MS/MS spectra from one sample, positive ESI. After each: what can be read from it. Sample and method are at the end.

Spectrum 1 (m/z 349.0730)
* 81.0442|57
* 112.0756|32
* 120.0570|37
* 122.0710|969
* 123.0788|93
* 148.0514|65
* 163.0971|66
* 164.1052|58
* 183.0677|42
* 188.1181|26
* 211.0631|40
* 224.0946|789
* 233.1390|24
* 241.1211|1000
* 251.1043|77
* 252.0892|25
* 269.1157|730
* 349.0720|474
Precursor loses SO3 to 269.1157. Low-mass fragments fit 163.0971 C8H11N4+, 122.0710 C6H8N3+, 81.0442 C4H5N2+. It comes off at 1.4 min.

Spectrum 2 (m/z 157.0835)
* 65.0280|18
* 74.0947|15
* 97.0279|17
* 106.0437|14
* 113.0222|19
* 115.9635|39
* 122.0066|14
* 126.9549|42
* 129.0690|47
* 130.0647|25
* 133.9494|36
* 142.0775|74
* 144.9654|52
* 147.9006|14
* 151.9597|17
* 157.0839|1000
Low-mass fragments fit 97.0279 C5H5O2+. It comes off at 1.5 min.

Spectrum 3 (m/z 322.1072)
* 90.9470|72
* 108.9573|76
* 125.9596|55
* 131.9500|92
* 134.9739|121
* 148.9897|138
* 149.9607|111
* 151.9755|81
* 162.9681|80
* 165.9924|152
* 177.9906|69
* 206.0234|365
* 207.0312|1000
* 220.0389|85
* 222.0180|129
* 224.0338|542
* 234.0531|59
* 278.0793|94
Reads as iron adduct ion (FeC12H26O6+). It comes off at 1.7 min.

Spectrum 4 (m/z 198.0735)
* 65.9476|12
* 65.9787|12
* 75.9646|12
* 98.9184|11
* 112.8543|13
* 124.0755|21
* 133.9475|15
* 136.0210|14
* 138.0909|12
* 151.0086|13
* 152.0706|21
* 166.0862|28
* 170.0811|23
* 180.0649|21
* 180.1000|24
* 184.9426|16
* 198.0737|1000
Composition C7H13NNaO4+; not identified further. Another ion of the same compound would help confirm this. It comes off at 1.8 min.

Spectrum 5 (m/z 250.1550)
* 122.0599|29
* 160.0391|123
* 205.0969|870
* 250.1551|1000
Best ion formula, uncertain: C13H20N3O2+. It comes off at 2.0 min.
Fragment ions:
250.1551 precursor
205.0969 C11H13N2O2+ loss of C2H7N

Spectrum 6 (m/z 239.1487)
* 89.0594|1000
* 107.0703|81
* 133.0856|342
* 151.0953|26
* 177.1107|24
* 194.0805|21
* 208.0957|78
Ion C10H23O6+, likely [M+H]+ of C10H22O6; structure open. Class: Organooxygen compounds. This scan alone may not settle the call. It comes off at 2.0 min.
Fragment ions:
133.0856 C6H13O3+
107.0703 C4H11O3+
89.0594 C4H9O2+
Possible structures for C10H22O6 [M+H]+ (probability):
pentaethylene glycol, OCCOCCOCCOCCOCCO: 30%
other: 70%

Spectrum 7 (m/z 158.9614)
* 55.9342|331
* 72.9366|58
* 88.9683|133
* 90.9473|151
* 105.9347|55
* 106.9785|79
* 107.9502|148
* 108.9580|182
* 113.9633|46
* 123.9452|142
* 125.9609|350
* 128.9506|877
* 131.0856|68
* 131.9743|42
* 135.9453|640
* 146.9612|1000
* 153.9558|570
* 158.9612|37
Likely inorganic or metal-containing ion. It comes off at 2.1 min.

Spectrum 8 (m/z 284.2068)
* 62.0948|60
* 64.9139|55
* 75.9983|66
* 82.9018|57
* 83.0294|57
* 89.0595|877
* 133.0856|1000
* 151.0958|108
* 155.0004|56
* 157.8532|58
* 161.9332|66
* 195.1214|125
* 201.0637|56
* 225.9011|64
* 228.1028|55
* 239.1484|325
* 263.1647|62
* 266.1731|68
Ion C12H30NO6+, likely [M+NH4]+ of C12H26O6; structure open. This scan alone may not settle the call. It comes off at 2.2 min.
Fragment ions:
239.1484 C10H23O6+ loss of C2H7N
195.1214 C8H19O5+ loss of C4H11NO
151.0958 C6H15O4+
133.0856 C6H13O3+
89.0595 C4H9O2+
Possible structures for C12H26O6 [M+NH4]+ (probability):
3,6,9,12,15-Pentaoxaheptadecan-1-ol, CCOCCOCCOCCOCCOCCO: 49%
other: 51%

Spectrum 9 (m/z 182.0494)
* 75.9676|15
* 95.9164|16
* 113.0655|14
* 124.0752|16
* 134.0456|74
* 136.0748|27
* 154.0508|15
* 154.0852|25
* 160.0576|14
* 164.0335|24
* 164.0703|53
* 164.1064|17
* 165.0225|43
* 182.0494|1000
[M+H]+ of C6H7N5S; best candidate, uncertain: 6-Methylthioguanine, CSc1nc(N)nc2[nH]cnc12. It comes off at 2.3 min.

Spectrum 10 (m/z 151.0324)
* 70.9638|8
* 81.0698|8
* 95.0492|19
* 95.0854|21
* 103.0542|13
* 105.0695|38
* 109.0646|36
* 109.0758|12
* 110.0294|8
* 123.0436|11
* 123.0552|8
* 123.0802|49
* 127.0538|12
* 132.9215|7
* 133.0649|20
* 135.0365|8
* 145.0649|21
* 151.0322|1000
Low-mass fragments fit 103.0542 C8H7+. It comes off at 2.3 min.

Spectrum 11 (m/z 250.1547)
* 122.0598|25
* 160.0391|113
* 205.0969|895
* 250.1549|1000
Best ion formula, uncertain: C13H20N3O2+. It comes off at 2.6 min.
Fragment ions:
250.1549 precursor
205.0969 C11H13N2O2+ loss of C2H7N

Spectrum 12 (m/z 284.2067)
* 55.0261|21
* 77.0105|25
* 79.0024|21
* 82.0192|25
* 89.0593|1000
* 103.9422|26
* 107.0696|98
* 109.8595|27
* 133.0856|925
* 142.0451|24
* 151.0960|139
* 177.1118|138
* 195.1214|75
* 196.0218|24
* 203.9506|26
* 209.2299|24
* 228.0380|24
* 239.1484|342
[M+NH4]+ of C12H26O6; best candidate, uncertain: 3,6,9,12,15-Pentaoxaheptadecan-1-ol, CCOCCOCCOCCOCCOCCO. Class: Organooxygen compounds. It comes off at 2.7 min.
Fragment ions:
239.1484 C10H23O6+ loss of C2H7N
195.1214 C8H19O5+ loss of C4H11NO
151.0960 C6H15O4+
133.0856 C6H13O3+
107.0696 C4H11O3+
89.0593 C4H9O2+
Possible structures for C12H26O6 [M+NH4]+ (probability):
3,6,9,12,15-Pentaoxaheptadecan-1-ol, CCOCCOCCOCCOCCOCCO: 54%
other: 46%

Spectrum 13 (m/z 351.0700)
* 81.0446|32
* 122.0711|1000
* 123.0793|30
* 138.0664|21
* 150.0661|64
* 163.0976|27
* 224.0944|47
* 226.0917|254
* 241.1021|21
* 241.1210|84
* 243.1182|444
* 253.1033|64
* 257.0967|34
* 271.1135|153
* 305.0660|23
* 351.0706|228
Precursor loses SO3 to 271.1135. Low-mass fragments fit 122.0711 C6H8N3+. It comes off at 2.7 min.

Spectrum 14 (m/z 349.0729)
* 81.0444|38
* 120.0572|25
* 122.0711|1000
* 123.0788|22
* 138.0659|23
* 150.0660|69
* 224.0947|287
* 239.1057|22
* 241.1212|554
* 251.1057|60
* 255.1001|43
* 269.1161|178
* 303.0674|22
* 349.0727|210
Precursor loses SO3 to 269.1161. Low-mass fragments fit 122.0711 C6H8N3+. It comes off at 2.7 min.

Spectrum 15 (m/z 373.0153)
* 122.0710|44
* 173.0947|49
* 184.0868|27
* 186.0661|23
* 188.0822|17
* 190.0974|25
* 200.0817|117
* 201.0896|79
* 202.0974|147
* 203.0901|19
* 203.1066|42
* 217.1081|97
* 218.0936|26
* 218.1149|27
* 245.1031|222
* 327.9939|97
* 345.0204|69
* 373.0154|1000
Precursor loses CO to 345.0204, CH3NO to 327.9939. Low-mass fragments fit 122.0710 C6H8N3+. It comes off at 2.7 min.

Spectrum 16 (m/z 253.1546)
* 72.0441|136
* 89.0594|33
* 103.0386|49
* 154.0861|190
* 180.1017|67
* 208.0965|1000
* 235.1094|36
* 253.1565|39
Ion C13H21N2O3+, likely [M+H]+ of C13H20N2O3; structure open. It comes off at 2.9 min.
Fragment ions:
253.1565 precursor
208.0965 C11H14NO3+ loss of C2H7N
180.1017 C10H14NO2+ loss of C3H7NO
154.0861 C8H12NO2+ loss of C5H9NO
103.0386 C4H7O3+
72.0441 C3H6NO+
Possible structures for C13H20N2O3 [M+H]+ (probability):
COc1ccc(OC(=O)N(C)C)c(CN(C)C)c1: 6%
COc1ccc(CN(C)C)c(OC(=O)N(C)C)c1: 4%
other: 90%

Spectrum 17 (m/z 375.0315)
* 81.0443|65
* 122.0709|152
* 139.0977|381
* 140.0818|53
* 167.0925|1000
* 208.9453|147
Low-mass fragments fit 167.0925 C7H11N4O+, 140.0818 C6H10N3O+, 139.0977 C6H11N4+, 122.0709 C6H8N3+, 81.0443 C4H5N2+. It comes off at 3.0 min.

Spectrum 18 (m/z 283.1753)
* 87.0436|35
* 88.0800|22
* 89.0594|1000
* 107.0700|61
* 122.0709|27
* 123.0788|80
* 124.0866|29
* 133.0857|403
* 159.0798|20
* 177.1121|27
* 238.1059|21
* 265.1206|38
Likely Hexaethylene glycol, OCCOCCOCCOCCOCCOCCO (C12H26O7, [M+H]+). It comes off at 3.0 min.
Fragment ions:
133.0857 C6H13O3+
107.0700 C4H11O3+
89.0594 C4H9O2+
Possible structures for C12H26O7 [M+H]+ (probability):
Hexaethylene glycol, OCCOCCOCCOCCOCCOCCO: 73%
other: 27%

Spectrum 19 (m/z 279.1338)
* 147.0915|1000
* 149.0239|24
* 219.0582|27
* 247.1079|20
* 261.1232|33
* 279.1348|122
Likely alpha-ribazole, Cc1cc2ncn(C3OC(CO)C(O)C3O)c2cc1C (C14H18N2O4, [M+H]+). Class: Nucleoside and nucleotide analogues. It comes off at 3.2 min.
Fragment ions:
279.1348 precursor
147.0915 C9H11N2+
Possible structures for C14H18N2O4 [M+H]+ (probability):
alpha-ribazole, Cc1cc2ncn(C3OC(CO)C(O)C3O)c2cc1C: 81%
other: 19%

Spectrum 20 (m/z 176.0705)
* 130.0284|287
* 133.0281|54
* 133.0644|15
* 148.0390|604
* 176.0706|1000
[M+H]+ of C10H9NO2; best candidate, uncertain: 2-ethylisoindole-1,3-dione, CCN1C(=O)c2ccccc2C1=O. It comes off at 3.5 min.
Fragment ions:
176.0706 precursor
148.0390 C8H6NO2+ loss of C2H4
133.0281 C8H5O2+ loss of C2H5N
Possible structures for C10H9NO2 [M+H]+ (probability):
2-ethylisoindole-1,3-dione, CCN1C(=O)c2ccccc2C1=O: 57%
other: 43%

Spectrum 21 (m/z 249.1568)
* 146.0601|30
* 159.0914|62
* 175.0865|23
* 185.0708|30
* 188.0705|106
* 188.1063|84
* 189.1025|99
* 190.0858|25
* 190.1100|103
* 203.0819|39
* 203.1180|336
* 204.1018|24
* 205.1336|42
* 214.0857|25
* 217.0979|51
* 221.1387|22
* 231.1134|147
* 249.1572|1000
Best ion formula, uncertain: C12H22N2NaO2+. Another ion of the same compound would help confirm this. It comes off at 3.5 min.

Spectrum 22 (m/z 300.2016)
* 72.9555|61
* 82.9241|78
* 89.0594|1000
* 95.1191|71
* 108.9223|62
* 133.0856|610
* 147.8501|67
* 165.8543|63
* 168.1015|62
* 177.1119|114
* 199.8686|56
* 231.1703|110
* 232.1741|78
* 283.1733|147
Likely Hexaethylene glycol, OCCOCCOCCOCCOCCOCCO (C12H26O7, [M+NH4]+). This scan alone may not settle the call. It comes off at 3.7 min.
Fragment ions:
168.1015 C9H14NO2+
133.0856 C6H13O3+
89.0594 C4H9O2+
Possible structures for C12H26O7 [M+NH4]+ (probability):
Hexaethylene glycol, OCCOCCOCCOCCOCCOCCO: 80%
other: 20%

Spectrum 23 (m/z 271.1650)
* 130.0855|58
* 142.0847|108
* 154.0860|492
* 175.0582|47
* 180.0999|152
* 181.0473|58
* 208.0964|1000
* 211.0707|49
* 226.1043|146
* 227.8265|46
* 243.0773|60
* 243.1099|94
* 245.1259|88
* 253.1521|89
Composition C13H23N2O4+; not identified further. This scan alone may not settle the call. It comes off at 3.8 min.
Fragment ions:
208.0964 C11H14NO3+ loss of C2H9NO
154.0860 C8H12NO2+
130.0855 C6H12NO2+
Possible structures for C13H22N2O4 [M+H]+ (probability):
2,4-diacetyl-N,N'-diethylpentanediamide, CCNC(=O)C(CC(C(C)=O)C(=O)NCC)C(C)=O: 5%
CN(C)C(=O)CC(=O)CCCC(=O)CC(=O)N(C)C (in silico): 5%
other: 90%

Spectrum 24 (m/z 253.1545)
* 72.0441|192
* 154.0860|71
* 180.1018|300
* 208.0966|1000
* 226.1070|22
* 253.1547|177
Ion C13H21N2O3+, likely [M+H]+ of C13H20N2O3; structure open. It comes off at 3.8 min.
Fragment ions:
253.1547 precursor
208.0966 C11H14NO3+ loss of C2H7N
180.1018 C10H14NO2+ loss of C3H7NO
154.0860 C8H12NO2+ loss of C5H9NO
72.0441 C3H6NO+
Possible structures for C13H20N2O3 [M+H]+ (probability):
COc1ccc(OC(=O)N(C)C)c(CN(C)C)c1: 6%
COc1ccc(CN(C)C)c(OC(=O)N(C)C)c1: 4%
other: 90%

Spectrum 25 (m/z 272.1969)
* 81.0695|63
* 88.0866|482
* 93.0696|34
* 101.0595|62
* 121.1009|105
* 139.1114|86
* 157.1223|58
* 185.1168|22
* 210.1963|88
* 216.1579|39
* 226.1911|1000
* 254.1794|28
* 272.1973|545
Best ion formula, uncertain: C13H26N3O3+. It comes off at 4.0 min.
Fragment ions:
272.1973 precursor
226.1911 C12H24N3O+ loss of CH2O2
210.1963 C12H24N3+ loss of CH2O3
157.1223 C9H17O2+
139.1114 C9H15O+
121.1009 C9H13+
101.0595 C5H9O2+
88.0866 C3H10N3+
81.0695 C6H9+

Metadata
Source given for the study: environmental samples
Mass spectrometer: Q Exactive
Preparation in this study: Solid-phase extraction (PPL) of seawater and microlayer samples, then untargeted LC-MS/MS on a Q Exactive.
Sample: setting: seaspray mesocosm; extract: solid-phase extraction (PPL); material: sea surface microlayer
Data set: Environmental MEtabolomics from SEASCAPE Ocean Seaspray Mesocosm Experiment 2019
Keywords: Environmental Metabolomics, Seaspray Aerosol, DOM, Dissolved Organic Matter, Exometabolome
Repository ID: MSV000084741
